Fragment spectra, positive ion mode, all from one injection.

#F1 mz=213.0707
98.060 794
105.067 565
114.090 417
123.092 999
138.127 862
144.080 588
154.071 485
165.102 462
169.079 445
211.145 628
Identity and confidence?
Fragments with one fitting formula: 123.092 C7H11N2+. Retention 3.1 min.

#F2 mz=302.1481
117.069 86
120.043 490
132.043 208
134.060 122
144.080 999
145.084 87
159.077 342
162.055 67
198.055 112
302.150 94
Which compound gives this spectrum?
Tentative formulas, best first: C16H20N3O3+ (95% of fragment height). Top candidate: [M+H]+ of C16H19N3O3. If C16H20N3O3+: assigned ions: 198.055 C12H8NO2+, 162.055 C9H8NO2+, 159.077 C6H11N2O3+, 134.060 C8H8NO+, 132.043 C8H6NO+, 120.043 C7H6NO+, 117.069 C9H9+. Retention 3.3 min.

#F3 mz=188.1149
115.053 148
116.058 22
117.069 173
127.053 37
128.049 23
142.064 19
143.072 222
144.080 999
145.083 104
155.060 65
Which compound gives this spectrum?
Tentative formulas, best first: C11H14N3+ (77% of fragment height). Retention 3.1 min.

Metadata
Species: Photorhabdus or Xenorhabdus
Instrument: impact
Study design: A screen of 114 Photorhabdus and Xenorhabdus strains from Thailand, each extracted with methanol after growth in two different media. The aim is to profile the secondary metabolites of the strains.
Preparation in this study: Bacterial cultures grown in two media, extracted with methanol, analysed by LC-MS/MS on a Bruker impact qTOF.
Extract: methanol
Material: bacterial culture extract
Method: Bruker impact qTOF LC-MS/MS
Study: PhotoXeno Thai screen
Repository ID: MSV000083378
